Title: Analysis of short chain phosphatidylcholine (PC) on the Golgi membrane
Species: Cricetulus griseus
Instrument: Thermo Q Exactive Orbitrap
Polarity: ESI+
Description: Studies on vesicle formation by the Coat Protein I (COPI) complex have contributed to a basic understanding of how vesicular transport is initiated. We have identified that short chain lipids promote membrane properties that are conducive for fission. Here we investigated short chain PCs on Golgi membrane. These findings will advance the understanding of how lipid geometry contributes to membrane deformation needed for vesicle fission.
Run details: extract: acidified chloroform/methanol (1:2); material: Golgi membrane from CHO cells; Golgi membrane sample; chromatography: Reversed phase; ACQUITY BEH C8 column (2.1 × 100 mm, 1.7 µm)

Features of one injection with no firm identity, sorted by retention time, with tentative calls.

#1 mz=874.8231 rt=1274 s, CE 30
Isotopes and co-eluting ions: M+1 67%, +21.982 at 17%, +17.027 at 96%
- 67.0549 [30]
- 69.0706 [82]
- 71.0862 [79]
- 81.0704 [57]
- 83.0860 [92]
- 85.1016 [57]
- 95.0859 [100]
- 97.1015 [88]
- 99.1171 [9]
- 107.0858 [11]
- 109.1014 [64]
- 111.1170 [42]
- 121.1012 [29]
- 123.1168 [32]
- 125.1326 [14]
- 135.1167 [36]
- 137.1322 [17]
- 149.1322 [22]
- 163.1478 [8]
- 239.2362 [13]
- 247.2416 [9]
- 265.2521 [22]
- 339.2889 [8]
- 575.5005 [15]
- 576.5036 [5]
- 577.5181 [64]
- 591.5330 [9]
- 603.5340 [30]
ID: Low-mass fragments fit 163.1478 C12H19+, 149.1322 C11H17+, 137.1322 C10H17+, 135.1167 C10H15+, 125.1326 C9H17+, 121.1012 C9H13+, 111.1170 C8H15+, 109.1014 C8H13+, 107.0858 C8H11+, 99.1171 C7H15+, 97.1015 C7H13+, 95.0859 C7H11+, 85.1016 C6H13+, 83.0860 C6H11+, 81.0704 C6H9+, 71.0862 C5H11+, 69.0706 C5H9+, 67.0549 C5H7+. No formula scored well. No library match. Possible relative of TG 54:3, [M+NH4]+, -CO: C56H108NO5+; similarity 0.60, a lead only.

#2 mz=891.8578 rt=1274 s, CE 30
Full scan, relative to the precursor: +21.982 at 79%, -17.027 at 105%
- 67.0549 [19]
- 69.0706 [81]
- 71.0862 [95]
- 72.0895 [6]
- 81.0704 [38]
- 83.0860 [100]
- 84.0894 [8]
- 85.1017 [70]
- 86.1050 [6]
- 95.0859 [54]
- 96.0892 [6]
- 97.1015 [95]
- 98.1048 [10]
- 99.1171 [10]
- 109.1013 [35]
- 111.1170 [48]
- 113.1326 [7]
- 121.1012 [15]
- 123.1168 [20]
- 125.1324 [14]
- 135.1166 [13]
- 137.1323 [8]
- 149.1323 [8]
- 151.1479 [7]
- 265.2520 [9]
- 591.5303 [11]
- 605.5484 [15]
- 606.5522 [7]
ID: Tentative composition C57H112NO5+.

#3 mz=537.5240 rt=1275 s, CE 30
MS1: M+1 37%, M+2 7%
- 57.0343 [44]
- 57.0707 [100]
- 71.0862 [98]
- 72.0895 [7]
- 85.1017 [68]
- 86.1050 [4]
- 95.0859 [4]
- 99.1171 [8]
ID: Tentative composition C35H69O3+.
Peak formulas, by exact mass: 99.1171 = C7H15+ | 95.0859 = C7H11+ | 85.1017 = C6H13+ | 71.0862 = C5H11+ | 57.0707 = C4H9+ | 57.0343 = C3H5O+

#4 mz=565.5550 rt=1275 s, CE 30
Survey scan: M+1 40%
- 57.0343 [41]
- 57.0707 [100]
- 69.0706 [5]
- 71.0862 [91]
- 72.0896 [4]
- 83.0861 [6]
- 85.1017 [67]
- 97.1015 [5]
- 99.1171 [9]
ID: Low-mass fragments fit 99.1171 C7H15+, 97.1015 C7H13+, 85.1017 C6H13+, 83.0861 C6H11+, 71.0862 C5H11+. No formula scored well. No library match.

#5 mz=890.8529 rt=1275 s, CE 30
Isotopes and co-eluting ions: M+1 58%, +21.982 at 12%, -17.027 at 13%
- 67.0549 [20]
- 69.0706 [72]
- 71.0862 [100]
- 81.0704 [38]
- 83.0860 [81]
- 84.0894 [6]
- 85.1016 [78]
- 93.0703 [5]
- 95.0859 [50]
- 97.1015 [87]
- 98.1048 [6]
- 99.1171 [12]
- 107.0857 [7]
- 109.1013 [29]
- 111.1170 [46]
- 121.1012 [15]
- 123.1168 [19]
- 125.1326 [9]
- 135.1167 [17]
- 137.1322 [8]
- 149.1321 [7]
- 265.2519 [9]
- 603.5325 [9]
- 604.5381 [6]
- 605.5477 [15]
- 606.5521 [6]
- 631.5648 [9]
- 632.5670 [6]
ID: Tentative composition C57H112NO5+.
Peak formulas, by exact mass: 149.1321 = C11H17+ | 137.1322 = C10H17+ | 135.1167 = C10H15+ | 125.1326 = C9H17+ | 121.1012 = C9H13+ | 111.1170 = C8H15+ | 109.1013 = C8H13+ | 107.0857 = C8H11+ | 99.1171 = C7H15+ | 97.1015 = C7H13+ | 95.0859 = C7H11+ | 93.0703 = C7H9+ | 85.1016 = C6H13+ | 83.0860 = C6H11+ | 81.0704 = C6H9+ | 71.0862 = C5H11+ | 69.0706 = C5H9+ | 67.0549 = C5H7+

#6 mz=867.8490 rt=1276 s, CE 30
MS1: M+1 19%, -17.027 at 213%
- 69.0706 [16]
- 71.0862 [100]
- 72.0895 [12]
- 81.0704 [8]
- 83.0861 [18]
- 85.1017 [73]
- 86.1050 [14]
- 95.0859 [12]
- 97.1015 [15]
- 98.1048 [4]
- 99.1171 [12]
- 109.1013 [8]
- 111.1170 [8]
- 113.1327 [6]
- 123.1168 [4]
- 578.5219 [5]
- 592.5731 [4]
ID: Low-mass fragments fit 113.1327 C8H17+, 111.1170 C8H15+, 109.1013 C8H13+, 99.1171 C7H15+, 97.1015 C7H13+, 95.0859 C7H11+, 85.1017 C6H13+, 83.0861 C6H11+, 81.0704 C6H9+, 71.0862 C5H11+, 69.0706 C5H9+. No formula scored well. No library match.

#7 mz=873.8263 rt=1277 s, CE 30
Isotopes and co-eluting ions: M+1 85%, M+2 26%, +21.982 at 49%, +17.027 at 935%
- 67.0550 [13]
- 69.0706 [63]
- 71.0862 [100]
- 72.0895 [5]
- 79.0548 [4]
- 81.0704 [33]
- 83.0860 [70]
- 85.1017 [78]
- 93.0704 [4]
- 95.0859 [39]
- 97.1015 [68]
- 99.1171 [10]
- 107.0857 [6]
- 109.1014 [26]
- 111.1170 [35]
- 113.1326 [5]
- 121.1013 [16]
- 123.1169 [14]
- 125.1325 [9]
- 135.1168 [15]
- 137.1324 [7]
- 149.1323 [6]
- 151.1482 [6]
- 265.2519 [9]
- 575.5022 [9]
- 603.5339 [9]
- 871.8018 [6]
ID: Tentative composition C57H109O5+.
Peak formulas, by exact mass: 603.5339 = C39H71O4+ | 151.1482 = C11H19+ | 149.1323 = C11H17+ | 137.1324 = C10H17+ | 135.1168 = C10H15+ | 125.1325 = C9H17+ | 121.1013 = C9H13+ | 113.1326 = C8H17+ | 111.1170 = C8H15+ | 109.1014 = C8H13+ | 107.0857 = C8H11+ | 99.1171 = C7H15+ | 97.1015 = C7H13+ | 95.0859 = C7H11+ | 93.0704 = C7H9+ | 85.1017 = C6H13+ | 83.0860 = C6H11+ | 81.0704 = C6H9+ | 79.0548 = C6H7+ | 71.0862 = C5H11+ | 69.0706 = C5H9+ | 67.0550 = C5H7+

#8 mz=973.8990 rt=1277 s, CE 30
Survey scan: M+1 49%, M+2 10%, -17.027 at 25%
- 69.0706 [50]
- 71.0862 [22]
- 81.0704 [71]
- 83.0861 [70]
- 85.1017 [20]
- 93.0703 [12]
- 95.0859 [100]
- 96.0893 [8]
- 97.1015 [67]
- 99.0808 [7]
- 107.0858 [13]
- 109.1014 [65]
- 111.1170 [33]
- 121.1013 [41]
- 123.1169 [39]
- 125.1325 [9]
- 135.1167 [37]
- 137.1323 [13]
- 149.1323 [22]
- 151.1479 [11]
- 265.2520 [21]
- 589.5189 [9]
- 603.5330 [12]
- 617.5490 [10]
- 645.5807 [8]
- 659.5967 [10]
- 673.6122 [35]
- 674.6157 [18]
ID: Low-mass fragments fit 151.1479 C11H19+, 149.1323 C11H17+, 137.1323 C10H17+, 135.1167 C10H15+, 125.1325 C9H17+, 121.1013 C9H13+, 111.1170 C8H15+, 109.1014 C8H13+, 107.0858 C8H11+, 99.0808 C6H11O+, 97.1015 C7H13+, 95.0859 C7H11+, 93.0703 C7H9+, 85.1017 C6H13+, 83.0861 C6H11+, 81.0704 C6H9+, 71.0862 C5H11+, 69.0706 C5H9+. No formula scored well. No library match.

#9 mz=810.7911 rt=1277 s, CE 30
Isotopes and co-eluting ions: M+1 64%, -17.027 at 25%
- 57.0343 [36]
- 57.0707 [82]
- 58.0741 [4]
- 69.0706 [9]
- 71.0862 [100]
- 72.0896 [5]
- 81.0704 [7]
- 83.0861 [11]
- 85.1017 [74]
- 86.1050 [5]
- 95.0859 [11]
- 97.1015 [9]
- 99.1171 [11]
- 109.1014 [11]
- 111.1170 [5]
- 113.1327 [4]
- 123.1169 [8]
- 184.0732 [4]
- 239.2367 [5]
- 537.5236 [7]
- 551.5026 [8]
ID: Ion C51H104NO5+, likely [M+NH4]+ of C51H100O5; structure open. Class: Glycerolipids.
Peak formulas, by exact mass: 537.5236 = C35H69O3+ | 239.2367 = C16H31O+ | 113.1327 = C8H17+ | 111.1170 = C8H15+ | 109.1014 = C8H13+ | 99.1171 = C7H15+ | 97.1015 = C7H13+ | 95.0859 = C7H11+ | 85.1017 = C6H13+ | 83.0861 = C6H11+ | 81.0704 = C6H9+ | 71.0862 = C5H11+ | 69.0706 = C5H9+ | 57.0707 = C4H9+ | 57.0343 = C3H5O+

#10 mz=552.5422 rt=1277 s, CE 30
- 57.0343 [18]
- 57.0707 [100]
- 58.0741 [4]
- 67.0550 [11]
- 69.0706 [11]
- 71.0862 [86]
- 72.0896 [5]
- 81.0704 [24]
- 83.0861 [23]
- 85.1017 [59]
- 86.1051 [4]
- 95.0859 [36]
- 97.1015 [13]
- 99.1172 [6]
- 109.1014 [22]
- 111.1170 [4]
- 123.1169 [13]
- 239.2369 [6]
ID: Low-mass fragments fit 109.1014 C8H13+, 99.1172 C7H15+, 97.1015 C7H13+, 95.0859 C7H11+, 85.1017 C6H13+, 83.0861 C6H11+, 81.0704 C6H9+, 71.0862 C5H11+, 69.0706 C5H9+, 67.0550 C5H7+. No formula scored well. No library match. The spectrum may be mixed.

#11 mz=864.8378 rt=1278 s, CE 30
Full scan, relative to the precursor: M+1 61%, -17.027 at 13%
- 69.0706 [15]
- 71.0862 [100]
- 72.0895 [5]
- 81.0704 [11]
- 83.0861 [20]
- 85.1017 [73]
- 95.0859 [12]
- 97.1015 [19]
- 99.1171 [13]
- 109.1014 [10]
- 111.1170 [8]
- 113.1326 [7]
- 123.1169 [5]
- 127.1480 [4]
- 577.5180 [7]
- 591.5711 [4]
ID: Tentative composition C55H110NO5+.
Peak formulas, by exact mass: 591.5711 = C39H75O3+ | 127.1480 = C9H19+ | 113.1326 = C8H17+ | 111.1170 = C8H15+ | 109.1014 = C8H13+ | 99.1171 = C7H15+ | 97.1015 = C7H13+ | 95.0859 = C7H11+ | 85.1017 = C6H13+ | 83.0861 = C6H11+ | 81.0704 = C6H9+ | 71.0862 = C5H11+ | 69.0706 = C5H9+

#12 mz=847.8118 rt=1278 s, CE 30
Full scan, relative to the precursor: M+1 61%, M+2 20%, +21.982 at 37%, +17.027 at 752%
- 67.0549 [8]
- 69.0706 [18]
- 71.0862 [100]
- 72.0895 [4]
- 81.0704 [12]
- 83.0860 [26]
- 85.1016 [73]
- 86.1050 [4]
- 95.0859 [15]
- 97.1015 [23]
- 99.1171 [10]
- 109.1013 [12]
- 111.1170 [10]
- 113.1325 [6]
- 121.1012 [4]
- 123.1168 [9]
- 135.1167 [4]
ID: Tentative composition C55H107O5+.
Peak formulas, by exact mass: 135.1167 = C10H15+ | 121.1012 = C9H13+ | 113.1325 = C8H17+ | 111.1170 = C8H15+ | 109.1013 = C8H13+ | 99.1171 = C7H15+ | 97.1015 = C7H13+ | 95.0859 = C7H11+ | 85.1016 = C6H13+ | 83.0860 = C6H11+ | 81.0704 = C6H9+ | 71.0862 = C5H11+ | 69.0706 = C5H9+ | 67.0549 = C5H7+

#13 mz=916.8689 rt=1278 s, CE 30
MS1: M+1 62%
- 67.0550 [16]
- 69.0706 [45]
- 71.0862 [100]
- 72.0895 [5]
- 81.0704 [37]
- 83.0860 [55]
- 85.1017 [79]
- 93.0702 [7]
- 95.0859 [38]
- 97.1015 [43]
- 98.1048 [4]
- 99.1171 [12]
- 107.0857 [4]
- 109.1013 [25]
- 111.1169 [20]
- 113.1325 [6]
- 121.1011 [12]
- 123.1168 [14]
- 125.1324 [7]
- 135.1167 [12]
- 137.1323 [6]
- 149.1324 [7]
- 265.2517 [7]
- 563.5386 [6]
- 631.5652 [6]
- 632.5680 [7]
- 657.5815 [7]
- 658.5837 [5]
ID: Tentative composition C59H114NO5+.
Peak formulas, by exact mass: 631.5652 = C41H75O4+ | 149.1324 = C11H17+ | 137.1323 = C10H17+ | 135.1167 = C10H15+ | 125.1324 = C9H17+ | 121.1011 = C9H13+ | 113.1325 = C8H17+ | 111.1169 = C8H15+ | 109.1013 = C8H13+ | 107.0857 = C8H11+ | 99.1171 = C7H15+ | 97.1015 = C7H13+ | 95.0859 = C7H11+ | 93.0702 = C7H9+ | 85.1017 = C6H13+ | 83.0860 = C6H11+ | 81.0704 = C6H9+ | 71.0862 = C5H11+ | 69.0706 = C5H9+ | 67.0550 = C5H7+

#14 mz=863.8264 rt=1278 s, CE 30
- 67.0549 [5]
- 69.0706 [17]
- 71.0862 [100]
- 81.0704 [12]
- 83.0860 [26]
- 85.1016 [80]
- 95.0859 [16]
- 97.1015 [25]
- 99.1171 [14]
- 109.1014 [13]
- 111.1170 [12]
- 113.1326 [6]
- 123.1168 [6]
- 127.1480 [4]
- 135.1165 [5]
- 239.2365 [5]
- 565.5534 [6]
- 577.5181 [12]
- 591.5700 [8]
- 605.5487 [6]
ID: Low-mass fragments fit 113.1326 C8H17+, 111.1170 C8H15+, 109.1014 C8H13+, 99.1171 C7H15+, 97.1015 C7H13+, 95.0859 C7H11+, 85.1016 C6H13+, 83.0860 C6H11+, 81.0704 C6H9+, 71.0862 C5H11+, 69.0706 C5H9+, 67.0549 C5H7+. No formula scored well. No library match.

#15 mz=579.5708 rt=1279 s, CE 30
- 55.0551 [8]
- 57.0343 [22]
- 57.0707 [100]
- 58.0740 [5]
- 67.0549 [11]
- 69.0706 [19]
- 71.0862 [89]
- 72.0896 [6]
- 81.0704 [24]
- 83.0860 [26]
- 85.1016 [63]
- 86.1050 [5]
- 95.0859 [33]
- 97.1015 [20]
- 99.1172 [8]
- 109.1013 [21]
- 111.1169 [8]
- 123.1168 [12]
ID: Low-mass fragments fit 111.1169 C8H15+, 109.1013 C8H13+, 99.1172 C7H15+, 97.1015 C7H13+, 95.0859 C7H11+, 85.1016 C6H13+, 83.0860 C6H11+, 81.0704 C6H9+, 71.0862 C5H11+, 69.0706 C5H9+, 67.0549 C5H7+. No formula scored well. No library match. The spectrum may be mixed.

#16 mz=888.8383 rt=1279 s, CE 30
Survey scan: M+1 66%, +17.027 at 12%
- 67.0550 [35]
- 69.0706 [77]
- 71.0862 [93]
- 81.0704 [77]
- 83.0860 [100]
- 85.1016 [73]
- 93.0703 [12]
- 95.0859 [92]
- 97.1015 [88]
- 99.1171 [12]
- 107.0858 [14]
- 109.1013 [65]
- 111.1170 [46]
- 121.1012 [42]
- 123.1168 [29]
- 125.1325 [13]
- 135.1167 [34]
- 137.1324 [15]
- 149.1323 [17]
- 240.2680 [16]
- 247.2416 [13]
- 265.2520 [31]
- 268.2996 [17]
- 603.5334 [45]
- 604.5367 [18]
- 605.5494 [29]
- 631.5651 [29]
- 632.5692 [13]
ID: Tentative composition C57H110NO5+.
Peak formulas, by exact mass: 631.5651 = C41H75O4+ | 605.5494 = C39H73O4+ | 268.2996 = C18H38N+ | 247.2416 = C18H31+ | 149.1323 = C11H17+ | 137.1324 = C10H17+ | 135.1167 = C10H15+ | 125.1325 = C9H17+ | 121.1012 = C9H13+ | 111.1170 = C8H15+ | 109.1013 = C8H13+ | 107.0858 = C8H11+ | 99.1171 = C7H15+ | 97.1015 = C7H13+ | 95.0859 = C7H11+ | 93.0703 = C7H9+ | 85.1016 = C6H13+ | 83.0860 = C6H11+ | 81.0704 = C6H9+ | 71.0862 = C5H11+ | 69.0706 = C5H9+ | 67.0550 = C5H7+

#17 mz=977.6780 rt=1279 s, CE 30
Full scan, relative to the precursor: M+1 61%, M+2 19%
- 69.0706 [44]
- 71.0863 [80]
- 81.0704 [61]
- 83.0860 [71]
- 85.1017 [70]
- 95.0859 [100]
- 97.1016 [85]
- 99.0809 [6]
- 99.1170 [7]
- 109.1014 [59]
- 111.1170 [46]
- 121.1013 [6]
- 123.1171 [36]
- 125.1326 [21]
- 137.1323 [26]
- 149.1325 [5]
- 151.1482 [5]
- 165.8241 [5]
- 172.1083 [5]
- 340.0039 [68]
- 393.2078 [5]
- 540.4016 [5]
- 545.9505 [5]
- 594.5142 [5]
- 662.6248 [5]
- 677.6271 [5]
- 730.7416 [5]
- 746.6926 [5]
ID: Low-mass fragments fit 172.1083 C7H14N3O2+, 151.1482 C11H19+, 149.1325 C11H17+, 137.1323 C10H17+, 125.1326 C9H17+, 121.1013 C9H13+, 111.1170 C8H15+, 109.1014 C8H13+, 99.1170 C7H15+, 99.0809 C6H11O+, 97.1016 C7H13+, 95.0859 C7H11+, 85.1017 C6H13+, 83.0860 C6H11+, 81.0704 C6H9+, 71.0863 C5H11+, 69.0706 C5H9+. No formula scored well. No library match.

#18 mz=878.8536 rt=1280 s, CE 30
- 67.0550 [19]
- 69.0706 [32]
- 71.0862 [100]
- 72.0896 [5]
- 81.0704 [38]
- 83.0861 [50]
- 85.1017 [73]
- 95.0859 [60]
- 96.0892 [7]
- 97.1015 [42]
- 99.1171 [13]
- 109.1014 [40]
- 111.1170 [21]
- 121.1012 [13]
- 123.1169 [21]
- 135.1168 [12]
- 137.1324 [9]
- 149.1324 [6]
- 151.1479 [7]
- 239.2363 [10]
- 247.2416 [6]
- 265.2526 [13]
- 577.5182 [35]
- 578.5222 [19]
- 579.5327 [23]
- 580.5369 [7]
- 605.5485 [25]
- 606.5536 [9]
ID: Low-mass fragments fit 151.1479 C11H19+, 149.1324 C11H17+, 137.1324 C10H17+, 135.1168 C10H15+, 121.1012 C9H13+, 111.1170 C8H15+, 109.1014 C8H13+, 99.1171 C7H15+, 97.1015 C7H13+, 95.0859 C7H11+, 85.1017 C6H13+, 83.0861 C6H11+, 81.0704 C6H9+, 71.0862 C5H11+, 69.0706 C5H9+, 67.0550 C5H7+. No formula scored well. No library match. The spectrum may be mixed.

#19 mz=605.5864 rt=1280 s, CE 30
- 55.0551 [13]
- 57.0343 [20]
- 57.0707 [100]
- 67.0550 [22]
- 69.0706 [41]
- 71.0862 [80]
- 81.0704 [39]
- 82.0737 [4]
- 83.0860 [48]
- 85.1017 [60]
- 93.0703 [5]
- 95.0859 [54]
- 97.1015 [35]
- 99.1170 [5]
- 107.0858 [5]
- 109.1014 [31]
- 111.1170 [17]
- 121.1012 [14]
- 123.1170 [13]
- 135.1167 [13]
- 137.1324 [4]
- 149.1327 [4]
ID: Low-mass fragments fit 135.1167 C10H15+, 121.1012 C9H13+, 111.1170 C8H15+, 109.1014 C8H13+, 97.1015 C7H13+, 95.0859 C7H11+, 85.1017 C6H13+, 83.0860 C6H11+, 81.0704 C6H9+, 71.0862 C5H11+, 69.0706 C5H9+, 67.0550 C5H7+. No formula scored well. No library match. The spectrum may be mixed.
